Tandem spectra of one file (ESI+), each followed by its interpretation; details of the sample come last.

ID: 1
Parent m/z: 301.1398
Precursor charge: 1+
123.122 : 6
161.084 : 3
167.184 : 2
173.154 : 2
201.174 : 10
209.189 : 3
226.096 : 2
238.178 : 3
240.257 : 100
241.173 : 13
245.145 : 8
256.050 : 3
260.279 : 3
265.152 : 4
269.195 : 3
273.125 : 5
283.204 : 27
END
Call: Best ion formula, uncertain: C16H22NaO4+. A better scan would help confirm this. RT = 15.2 min

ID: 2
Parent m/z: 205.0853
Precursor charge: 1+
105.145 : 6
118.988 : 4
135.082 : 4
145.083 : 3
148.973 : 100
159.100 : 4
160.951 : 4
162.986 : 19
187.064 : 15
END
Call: Best ion formula, uncertain: C12H13O3+. A better scan would help confirm this. Much of the strong signal is not assigned to this ion. RT = 15.3 min

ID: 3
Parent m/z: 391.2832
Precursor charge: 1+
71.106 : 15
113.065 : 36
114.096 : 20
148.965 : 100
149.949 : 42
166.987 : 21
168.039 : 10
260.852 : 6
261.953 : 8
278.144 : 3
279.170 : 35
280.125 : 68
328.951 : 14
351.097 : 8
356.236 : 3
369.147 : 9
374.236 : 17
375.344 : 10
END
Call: Best ion formula, uncertain: C24H39O4+. A better scan would help confirm this. Much of the strong signal is not assigned to this ion. RT = 15.3 min

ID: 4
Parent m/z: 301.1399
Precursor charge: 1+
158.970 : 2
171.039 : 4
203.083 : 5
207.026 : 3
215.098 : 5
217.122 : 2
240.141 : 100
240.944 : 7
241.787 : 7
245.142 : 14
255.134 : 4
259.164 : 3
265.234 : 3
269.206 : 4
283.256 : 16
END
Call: The ion is C16H22NaO4+. This ion alone may not settle the call. RT = 15.4 min

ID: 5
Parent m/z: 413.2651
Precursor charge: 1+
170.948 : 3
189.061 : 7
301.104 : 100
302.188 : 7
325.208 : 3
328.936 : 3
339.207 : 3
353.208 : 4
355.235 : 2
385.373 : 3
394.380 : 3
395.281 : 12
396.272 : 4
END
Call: Best ion formula, uncertain: C24H38NaO4+. A better scan would help confirm this. RT = 15.7 min

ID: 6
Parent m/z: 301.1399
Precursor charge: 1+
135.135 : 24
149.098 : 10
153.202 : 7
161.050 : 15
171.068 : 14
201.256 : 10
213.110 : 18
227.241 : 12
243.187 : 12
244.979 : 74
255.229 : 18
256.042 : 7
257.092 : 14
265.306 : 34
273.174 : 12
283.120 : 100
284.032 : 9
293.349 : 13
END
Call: The ion is C16H22NaO4+. This ion alone may not settle the call. RT = 15.7 min

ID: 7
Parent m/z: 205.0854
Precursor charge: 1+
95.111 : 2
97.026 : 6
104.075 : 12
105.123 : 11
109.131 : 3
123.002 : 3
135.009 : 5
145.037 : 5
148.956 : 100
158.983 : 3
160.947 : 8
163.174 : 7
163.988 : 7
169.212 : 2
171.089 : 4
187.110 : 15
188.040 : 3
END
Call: The ion is C12H13O3+. A better scan would help confirm this. Much of the strong signal is not assigned to this ion. RT = 15.4 min

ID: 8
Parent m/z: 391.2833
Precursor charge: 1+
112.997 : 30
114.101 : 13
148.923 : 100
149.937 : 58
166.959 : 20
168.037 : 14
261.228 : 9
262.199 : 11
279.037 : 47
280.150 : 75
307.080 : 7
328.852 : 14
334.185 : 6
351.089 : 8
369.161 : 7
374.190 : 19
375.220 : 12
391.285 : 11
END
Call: Best ion formula, uncertain: C24H39O4+. A better scan would help confirm this. Much of the strong signal is not assigned to this ion. RT = 15.5 min

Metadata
Acquired on: LTQ Velos ETD
Sample: run type: blank; method: lipidomics LC-MS/MS positive mode
Data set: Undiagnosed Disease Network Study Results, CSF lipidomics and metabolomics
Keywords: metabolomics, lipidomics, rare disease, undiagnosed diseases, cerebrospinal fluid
